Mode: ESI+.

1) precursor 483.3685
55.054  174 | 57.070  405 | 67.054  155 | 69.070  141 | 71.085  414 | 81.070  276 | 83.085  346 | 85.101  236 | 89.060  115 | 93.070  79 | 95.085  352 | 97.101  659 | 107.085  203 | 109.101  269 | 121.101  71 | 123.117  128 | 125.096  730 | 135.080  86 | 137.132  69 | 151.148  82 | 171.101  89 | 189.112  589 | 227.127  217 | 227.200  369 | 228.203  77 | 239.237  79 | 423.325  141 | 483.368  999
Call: Tentative composition C28H51O6+. Possibly formed in the source. Confidence 0.72. Retention 419 s.
Annotated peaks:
483.368: C28H51O6+ (precursor)
239.237: C16H31O+
227.200: C14H27O2+
227.127: C12H19O4+
189.112: C9H17O4+
171.101: C9H15O3+
151.148: C11H19+
137.132: C10H17+
135.080: C9H11O+
125.096: C8H13O+
123.117: C9H15+
121.101: C9H13+
109.101: C8H13+
107.085: C8H11+
97.101: C7H13+
95.085: C7H11+
93.070: C7H9+
85.101: C6H13+
83.085: C6H11+
81.070: C6H9+
71.085: C5H11+
69.070: C5H9+
67.054: C5H7+
57.070: C4H9+
55.054: C4H7+

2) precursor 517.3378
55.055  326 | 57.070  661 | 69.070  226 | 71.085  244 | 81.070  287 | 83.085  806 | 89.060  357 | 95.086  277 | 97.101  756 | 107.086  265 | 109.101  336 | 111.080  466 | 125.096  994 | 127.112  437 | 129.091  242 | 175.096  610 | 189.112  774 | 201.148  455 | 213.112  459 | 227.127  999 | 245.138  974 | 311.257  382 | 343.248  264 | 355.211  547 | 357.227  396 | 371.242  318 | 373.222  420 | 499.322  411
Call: Tentative composition C27H49O9+. Retention 406 s.
Annotated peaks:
373.222: C19H33O7+
371.242: C20H35O6+
357.227: C19H33O6+
355.211: C19H31O6+
343.248: C19H35O5+
311.257: C19H35O3+
245.138: C12H21O5+
227.127: C12H19O4+
213.112: C11H17O4+
201.148: C11H21O3+
189.112: C9H17O4+
175.096: C8H15O4+
129.091: C7H13O2+
127.112: C8H15O+
125.096: C8H13O+
111.080: C7H11O+
109.101: C8H13+
107.086: C8H11+
97.101: C7H13+
95.086: C7H11+
89.060: C4H9O2+
83.085: C6H11+
81.070: C6H9+
71.085: C5H11+
69.070: C5H9+
57.070: C4H9+
55.055: C4H7+

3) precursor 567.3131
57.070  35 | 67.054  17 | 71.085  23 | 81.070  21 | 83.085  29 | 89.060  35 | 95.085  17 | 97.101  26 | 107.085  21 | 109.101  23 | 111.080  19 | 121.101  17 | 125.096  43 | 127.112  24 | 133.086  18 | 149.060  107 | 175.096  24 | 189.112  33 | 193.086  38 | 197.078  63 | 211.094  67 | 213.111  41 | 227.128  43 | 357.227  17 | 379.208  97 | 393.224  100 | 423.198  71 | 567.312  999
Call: Tentative composition C28H48NaO10+. Retention 408 s.
Annotated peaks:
567.312: C28H48NaO10+ (precursor)
423.198: C20H32NaO8+
393.224: C20H34NaO6+
379.208: C19H32NaO6+
357.227: C19H33O6+
227.128: C12H19O4+
213.111: C11H17O4+
211.094: C9H16NaO4+
197.078: C8H14NaO4+
193.086: C11H13O3+
189.112: C9H17O4+
175.096: C8H15O4+
149.060: C9H9O2+
133.086: C6H13O3+
127.112: C8H15O+
125.096: C8H13O+
121.101: C9H13+
111.080: C7H11O+
109.101: C8H13+
107.085: C8H11+
97.101: C7H13+
95.085: C7H11+
89.060: C4H9O2+
83.085: C6H11+
81.070: C6H9+
71.085: C5H11+
67.054: C5H7+
57.070: C4H9+

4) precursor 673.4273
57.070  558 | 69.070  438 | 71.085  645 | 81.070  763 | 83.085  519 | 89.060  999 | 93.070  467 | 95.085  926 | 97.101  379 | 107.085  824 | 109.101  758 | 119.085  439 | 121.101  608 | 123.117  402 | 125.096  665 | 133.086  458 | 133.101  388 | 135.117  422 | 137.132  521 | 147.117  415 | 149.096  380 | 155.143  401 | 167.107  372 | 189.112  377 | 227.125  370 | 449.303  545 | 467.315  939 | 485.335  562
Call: Fragments with one fitting formula: 167.107 C10H15O2+, 155.143 C10H19O+, 149.096 C10H13O+, 147.117 C11H15+, 137.132 C10H17+, 135.117 C10H15+, 133.101 C10H13+, 133.086 C6H13O3+, 125.096 C8H13O+, 123.117 C9H15+, 121.101 C9H13+, 119.085 C9H11+, 109.101 C8H13+, 107.085 C8H11+, 97.101 C7H13+, 95.085 C7H11+, 93.070 C7H9+, 89.060 C4H9O2+, 83.085 C6H11+, 81.070 C6H9+, 71.085 C5H11+, 69.070 C5H9+, 57.070 C4H9+. Often a marker: 133.086 (polyethylene glycol unit), 89.060 (polyethylene glycol unit); isomers are possible. Retention 408 s.

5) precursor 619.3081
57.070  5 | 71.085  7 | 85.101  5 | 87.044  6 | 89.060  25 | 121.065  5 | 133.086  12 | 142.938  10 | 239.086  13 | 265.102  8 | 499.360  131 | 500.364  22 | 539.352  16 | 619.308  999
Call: Neutral losses: SO3 to 539.352. Fragments with one fitting formula: 133.086 C6H13O3+, 89.060 C4H9O2+, 71.085 C5H11+. Often a marker: 89.060 (polyethylene glycol unit); isomers are possible. Retention 411 s.

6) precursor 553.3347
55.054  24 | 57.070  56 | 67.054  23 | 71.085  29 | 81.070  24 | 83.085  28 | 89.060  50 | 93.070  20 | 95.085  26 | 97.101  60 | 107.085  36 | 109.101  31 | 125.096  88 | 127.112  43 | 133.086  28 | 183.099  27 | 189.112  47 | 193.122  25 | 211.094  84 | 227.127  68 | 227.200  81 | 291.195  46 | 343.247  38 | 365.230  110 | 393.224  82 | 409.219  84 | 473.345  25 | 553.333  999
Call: Tentative composition C28H50NaO9+. Retention 418 s.
Annotated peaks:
553.333: C28H50NaO9+ (precursor)
409.219: C20H34NaO7+
393.224: C20H34NaO6+
365.230: C19H34NaO5+
343.247: C19H35O5+
291.195: C18H27O3+
227.200: C14H27O2+
227.127: C12H19O4+
211.094: C9H16NaO4+
193.122: C12H17O2+
189.112: C9H17O4+
183.099: C8H16NaO3+
133.086: C6H13O3+
127.112: C8H15O+
125.096: C8H13O+
109.101: C8H13+
107.085: C8H11+
97.101: C7H13+
95.085: C7H11+
93.070: C7H9+
89.060: C4H9O2+
83.085: C6H11+
81.070: C6H9+
71.085: C5H11+
67.054: C5H7+
57.070: C4H9+
55.054: C4H7+

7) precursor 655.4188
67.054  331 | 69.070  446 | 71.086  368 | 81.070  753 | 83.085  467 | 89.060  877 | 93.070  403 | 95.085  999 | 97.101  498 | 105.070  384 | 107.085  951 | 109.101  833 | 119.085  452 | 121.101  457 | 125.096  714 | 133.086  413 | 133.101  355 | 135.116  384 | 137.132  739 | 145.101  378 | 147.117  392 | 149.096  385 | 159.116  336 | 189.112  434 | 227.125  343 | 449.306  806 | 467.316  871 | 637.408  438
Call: Tentative composition C39H59O8+. Confidence 0.56. Retention 407 s.
Annotated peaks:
637.408: C39H57O7+ loss of H2O
467.316: C30H43O4+
449.306: C30H41O3+
189.112: C9H17O4+
159.116: C12H15+
149.096: C10H13O+
147.117: C11H15+
145.101: C11H13+
137.132: C10H17+
135.116: C10H15+
133.101: C10H13+
125.096: C8H13O+
121.101: C9H13+
119.085: C9H11+
109.101: C8H13+
107.085: C8H11+
105.070: C8H9+
97.101: C7H13+
95.085: C7H11+
93.070: C7H9+
83.085: C6H11+
81.070: C6H9+
71.086: C5H11+
69.070: C5H9+
67.054: C5H7+

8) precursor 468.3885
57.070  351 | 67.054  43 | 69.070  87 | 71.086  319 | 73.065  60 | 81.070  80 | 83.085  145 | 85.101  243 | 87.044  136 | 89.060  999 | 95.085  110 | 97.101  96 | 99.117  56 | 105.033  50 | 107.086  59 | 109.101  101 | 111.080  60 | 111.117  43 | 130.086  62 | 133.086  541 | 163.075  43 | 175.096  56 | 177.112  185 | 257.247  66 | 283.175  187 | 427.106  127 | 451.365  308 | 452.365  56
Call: Tentatively Hexaethylene glycol monododecyl ether, CCCCCCCCCCCCOCCOCCOCCOCCOCCOCCO or a related isomer (C24H50O7, [M+NH4]+). Confidence 0.55. Retention 410 s.
Annotated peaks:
283.175: C12H27O7+
257.247: C16H33O2+
175.096: C8H15O4+
163.075: C10H11O2+
111.117: C8H15+
111.080: C7H11O+
109.101: C8H13+
107.086: C8H11+
105.033: C7H5O+
99.117: C7H15+
97.101: C7H13+
95.085: C7H11+
87.044: C4H7O2+
85.101: C6H13+
83.085: C6H11+
81.070: C6H9+
73.065: C4H9O+
71.086: C5H11+
69.070: C5H9+
67.054: C5H7+
57.070: C4H9+
Chance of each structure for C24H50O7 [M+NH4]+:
Hexaethylene glycol monododecyl ether, CCCCCCCCCCCCOCCOCCOCCOCCOCCOCCO, p=55%
none of these, p=45%

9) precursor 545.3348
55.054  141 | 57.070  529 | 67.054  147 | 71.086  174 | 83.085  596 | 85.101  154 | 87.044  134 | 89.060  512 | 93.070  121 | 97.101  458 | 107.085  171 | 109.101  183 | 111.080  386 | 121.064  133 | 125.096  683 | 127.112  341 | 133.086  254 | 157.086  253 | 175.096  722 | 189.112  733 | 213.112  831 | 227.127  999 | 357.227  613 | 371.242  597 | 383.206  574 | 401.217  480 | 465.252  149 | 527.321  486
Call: Fragments with one fitting formula: 157.086 C8H13O3+, 133.086 C6H13O3+, 127.112 C8H15O+, 125.096 C8H13O+, 121.064 C8H9O+, 111.080 C7H11O+, 109.101 C8H13+, 107.085 C8H11+, 97.101 C7H13+, 93.070 C7H9+, 89.060 C4H9O2+, 87.044 C4H7O2+, 85.101 C6H13+, 83.085 C6H11+, 71.086 C5H11+, 67.054 C5H7+, 57.070 C4H9+, 55.054 C4H7+. Often a marker: 133.086 (polyethylene glycol unit), 89.060 (polyethylene glycol unit); isomers are possible. Retention 407 s.

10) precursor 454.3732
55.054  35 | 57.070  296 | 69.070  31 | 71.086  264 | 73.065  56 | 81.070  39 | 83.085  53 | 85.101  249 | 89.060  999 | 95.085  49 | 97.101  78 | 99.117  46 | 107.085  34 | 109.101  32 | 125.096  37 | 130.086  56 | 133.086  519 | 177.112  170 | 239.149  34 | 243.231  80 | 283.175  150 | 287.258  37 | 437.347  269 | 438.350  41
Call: Tentatively CCCCCCCCCCCOCCOCCOCCOCCOCCOCCO or a related isomer (C23H48O7, [M+NH4]+). Class: Organooxygen compounds. Confidence 0.65. Retention 415 s.
Annotated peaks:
437.347: C23H49O7+ loss of NH3
283.175: C12H27O7+
243.231: C15H31O2+
177.112: C8H17O4+
133.086: C6H13O3+
99.117: C7H15+
97.101: C7H13+
95.085: C7H11+
89.060: C4H9O2+
85.101: C6H13+
83.085: C6H11+
73.065: C4H9O+
71.086: C5H11+
57.070: C4H9+
Chance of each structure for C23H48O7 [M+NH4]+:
CCCCCCCCCCCOCCOCCOCCOCCOCCOCCO, p=65%
none of these, p=35%

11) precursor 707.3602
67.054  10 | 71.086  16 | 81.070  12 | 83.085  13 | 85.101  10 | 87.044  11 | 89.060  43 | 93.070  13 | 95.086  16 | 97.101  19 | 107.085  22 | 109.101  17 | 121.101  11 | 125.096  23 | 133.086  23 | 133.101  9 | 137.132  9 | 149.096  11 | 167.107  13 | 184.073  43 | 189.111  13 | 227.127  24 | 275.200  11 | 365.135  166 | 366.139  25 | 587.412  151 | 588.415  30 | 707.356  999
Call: Fragments with one fitting formula: 167.107 C10H15O2+, 149.096 C10H13O+, 137.132 C10H17+, 133.101 C10H13+, 133.086 C6H13O3+, 125.096 C8H13O+, 121.101 C9H13+, 109.101 C8H13+, 107.085 C8H11+, 97.101 C7H13+, 95.086 C7H11+, 93.070 C7H9+, 89.060 C4H9O2+, 87.044 C4H7O2+, 85.101 C6H13+, 83.085 C6H11+, 81.070 C6H9+, 71.086 C5H11+, 67.054 C5H7+. Often a marker: 89.060 (polyethylene glycol unit); isomers are possible. Retention 414 s.

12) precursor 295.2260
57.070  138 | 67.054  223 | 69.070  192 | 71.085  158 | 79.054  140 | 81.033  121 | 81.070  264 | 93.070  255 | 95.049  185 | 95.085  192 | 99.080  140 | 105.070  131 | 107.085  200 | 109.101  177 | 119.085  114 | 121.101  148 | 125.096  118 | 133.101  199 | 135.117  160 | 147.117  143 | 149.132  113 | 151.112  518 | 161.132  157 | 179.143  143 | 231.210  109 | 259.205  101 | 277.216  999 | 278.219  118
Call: C18H31O3+; most likely C18H30O3 as [M+H]+. No structure assigned. Confidence 0.99. Retention 407 s.
Annotated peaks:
277.216: C18H29O2+ loss of H2O
259.205: C18H27O+ loss of 2 H2O
231.210: C17H27+ loss of CH2O2 + H2O
179.143: C12H19O+
161.132: C12H17+
151.112: C10H15O+
149.132: C11H17+
147.117: C11H15+
135.117: C10H15+
133.101: C10H13+
125.096: C8H13O+
121.101: C9H13+
119.085: C9H11+
109.101: C8H13+
107.085: C8H11+
105.070: C8H9+
99.080: C6H11O+
95.085: C7H11+
95.049: C6H7O+
93.070: C7H9+
81.070: C6H9+
81.033: C5H5O+
79.054: C6H7+
71.085: C5H11+
69.070: C5H9+
67.054: C5H7+
57.070: C4H9+

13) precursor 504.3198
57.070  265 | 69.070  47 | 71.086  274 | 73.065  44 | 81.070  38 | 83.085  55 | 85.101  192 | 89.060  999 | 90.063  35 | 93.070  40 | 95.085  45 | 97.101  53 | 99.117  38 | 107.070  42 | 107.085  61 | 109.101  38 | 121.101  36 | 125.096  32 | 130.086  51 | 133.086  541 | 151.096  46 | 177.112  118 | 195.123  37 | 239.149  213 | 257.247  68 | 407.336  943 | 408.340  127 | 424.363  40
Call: [M+NH4]+ of C22H46O9S; probably C12-alkyl-5-ethoxy-sulfate, CCCCCCCCCCCCOCCOCCOCCOCCOCCOS(=O)(=O)O or a near isomer. Class: Organic sulfuric acids and derivatives. Confidence 0.72. Retention 406 s.
Annotated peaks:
407.336: C22H47O6+ loss of H3NO3S
257.247: C16H33O2+
239.149: C10H23O6+
177.112: C8H17O4+
151.096: C6H15O4+
133.086: C6H13O3+
107.085: C8H11+
107.070: C4H11O3+
97.101: C7H13+
95.085: C7H11+
93.070: C7H9+
89.060: C4H9O2+
85.101: C6H13+
83.085: C6H11+
73.065: C4H9O+
71.086: C5H11+
69.070: C5H9+
57.070: C4H9+
Chance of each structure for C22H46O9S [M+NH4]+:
C12-alkyl-5-ethoxy-sulfate, CCCCCCCCCCCCOCCOCCOCCOCCOCCOS(=O)(=O)O, p=72%
none of these, p=28%

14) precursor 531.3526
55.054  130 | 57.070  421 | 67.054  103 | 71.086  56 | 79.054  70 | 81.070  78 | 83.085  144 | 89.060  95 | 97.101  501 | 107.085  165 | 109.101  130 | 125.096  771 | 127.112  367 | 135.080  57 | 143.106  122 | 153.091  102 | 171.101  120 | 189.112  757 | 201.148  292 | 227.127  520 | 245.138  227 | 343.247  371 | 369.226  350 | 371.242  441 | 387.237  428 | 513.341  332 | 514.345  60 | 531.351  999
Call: Tentative composition C28H51O9+. Retention 417 s.
Annotated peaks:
531.351: C28H51O9+ (precursor)
513.341: C28H49O8+ loss of H2O
387.237: C20H35O7+
371.242: C20H35O6+
369.226: C20H33O6+
343.247: C19H35O5+
245.138: C12H21O5+
227.127: C12H19O4+
201.148: C11H21O3+
189.112: C9H17O4+
171.101: C9H15O3+
153.091: C9H13O2+
143.106: C8H15O2+
135.080: C9H11O+
127.112: C8H15O+
125.096: C8H13O+
109.101: C8H13+
107.085: C8H11+
97.101: C7H13+
89.060: C4H9O2+
83.085: C6H11+
81.070: C6H9+
79.054: C6H7+
71.086: C5H11+
67.054: C5H7+
57.070: C4H9+
55.054: C4H7+

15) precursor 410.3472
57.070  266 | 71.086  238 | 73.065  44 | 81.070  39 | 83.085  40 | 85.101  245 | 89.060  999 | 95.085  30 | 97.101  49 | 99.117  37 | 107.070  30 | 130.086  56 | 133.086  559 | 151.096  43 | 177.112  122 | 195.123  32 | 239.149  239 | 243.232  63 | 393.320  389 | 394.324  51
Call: Tentatively 2-[2-[2-[2-(2-undecoxyethoxy)ethoxy]ethoxy]ethoxy]ethanol, CCCCCCCCCCCOCCOCCOCCOCCOCCO or a related isomer (C21H44O6, [M+NH4]+). Class: Organooxygen compounds. Confidence 0.56. Retention 416 s.
Annotated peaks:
393.320: C21H45O6+ loss of NH3
239.149: C10H23O6+
151.096: C6H15O4+
97.101: C7H13+
85.101: C6H13+
73.065: C4H9O+
71.086: C5H11+
57.070: C4H9+
Chance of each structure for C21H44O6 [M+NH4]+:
2-[2-[2-[2-(2-undecoxyethoxy)ethoxy]ethoxy]ethoxy]ethanol, CCCCCCCCCCCOCCOCCOCCOCCOCCO, p=56%
CC(C)CCCCCCCCOCCOCCOCCOCCOCCO, p=6%
CCCCCCCC(C)CCOCCOCCOCCOCCOCCO, p=5%
CCC(C)CCCCCCCOCCOCCOCCOCCOCCO, p=5%
none of these, p=28%

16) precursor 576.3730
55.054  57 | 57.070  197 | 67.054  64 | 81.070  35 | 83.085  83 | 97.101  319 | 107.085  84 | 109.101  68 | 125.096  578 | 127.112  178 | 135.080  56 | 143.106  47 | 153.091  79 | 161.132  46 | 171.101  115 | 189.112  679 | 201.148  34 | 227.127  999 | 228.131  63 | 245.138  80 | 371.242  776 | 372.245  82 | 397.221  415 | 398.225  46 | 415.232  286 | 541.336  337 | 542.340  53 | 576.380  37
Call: Tentative composition C29H54NO10+. Retention 418 s.
Annotated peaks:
541.336: C29H49O9+ loss of H2O + NH3
415.232: C21H35O8+
371.242: C20H35O6+
245.138: C12H21O5+
227.127: C12H19O4+
189.112: C9H17O4+
171.101: C9H15O3+
161.132: C12H17+
153.091: C9H13O2+
143.106: C8H15O2+
135.080: C9H11O+
127.112: C8H15O+
125.096: C8H13O+
109.101: C8H13+
107.085: C8H11+
97.101: C7H13+
83.085: C6H11+
67.054: C5H7+
57.070: C4H9+
55.054: C4H7+

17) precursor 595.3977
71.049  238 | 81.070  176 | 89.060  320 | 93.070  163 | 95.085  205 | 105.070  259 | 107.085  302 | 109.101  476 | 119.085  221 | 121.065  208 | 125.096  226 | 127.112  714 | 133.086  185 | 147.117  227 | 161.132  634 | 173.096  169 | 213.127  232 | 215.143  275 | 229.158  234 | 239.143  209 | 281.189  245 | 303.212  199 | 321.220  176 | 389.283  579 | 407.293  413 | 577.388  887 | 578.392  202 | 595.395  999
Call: Neutral losses: H2O to 577.388. Fragments with one fitting formula: 161.132 C12H17+, 147.117 C11H15+, 133.086 C6H13O3+, 127.112 C8H15O+, 125.096 C8H13O+, 121.065 C8H9O+, 119.085 C9H11+, 109.101 C8H13+, 107.085 C8H11+, 105.070 C8H9+, 95.085 C7H11+, 93.070 C7H9+, 89.060 C4H9O2+, 81.070 C6H9+, 71.049 C4H7O+. Often a marker: 133.086 (polyethylene glycol unit), 89.060 (polyethylene glycol unit); isomers are possible. Retention 418 s.

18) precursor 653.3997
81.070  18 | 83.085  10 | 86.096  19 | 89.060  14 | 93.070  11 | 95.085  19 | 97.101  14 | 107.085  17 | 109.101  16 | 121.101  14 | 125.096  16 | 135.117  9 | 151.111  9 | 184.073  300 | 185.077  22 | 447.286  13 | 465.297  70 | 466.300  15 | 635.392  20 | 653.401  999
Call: Fragments with one fitting formula: 125.096 C8H13O+, 109.101 C8H13+, 107.085 C8H11+, 95.085 C7H11+, 86.096 C5H12N+, 81.070 C6H9+. Retention 419 s.

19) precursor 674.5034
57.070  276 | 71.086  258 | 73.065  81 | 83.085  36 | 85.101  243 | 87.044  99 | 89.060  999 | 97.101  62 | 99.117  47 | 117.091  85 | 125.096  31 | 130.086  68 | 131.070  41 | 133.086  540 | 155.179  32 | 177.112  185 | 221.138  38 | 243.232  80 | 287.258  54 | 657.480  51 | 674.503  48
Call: Tentatively CCCCCCCCCCCOCCOCCOCCOCCOCCOCCOCCOCCOCCOCCOCCO or a related isomer (C33H68O12, [M+NH4]+). Confidence 0.64. Retention 412 s.
Annotated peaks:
674.503: C33H72NO12+ (precursor)
287.258: C17H35O3+
243.232: C15H31O2+
177.112: C8H17O4+
133.086: C6H13O3+
131.070: C6H11O3+
117.091: C6H13O2+
99.117: C7H15+
97.101: C7H13+
89.060: C4H9O2+
87.044: C4H7O2+
85.101: C6H13+
73.065: C4H9O+
71.086: C5H11+
57.070: C4H9+
Chance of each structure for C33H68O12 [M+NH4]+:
CCCCCCCCCCCOCCOCCOCCOCCOCCOCCOCCOCCOCCOCCOCCO, p=64%
none of these, p=36%

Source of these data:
Source given for the study: built environment
Mass spectrometer: Q Exactive
Study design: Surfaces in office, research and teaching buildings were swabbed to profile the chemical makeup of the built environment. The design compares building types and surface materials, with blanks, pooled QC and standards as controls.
Material: metal surface swab
Setting: office building
Surface location: MensRestroom_DoorHandle
Method: C18 positive ESI Q Exactive Plus
Extract: 50% ethanol
Dataset: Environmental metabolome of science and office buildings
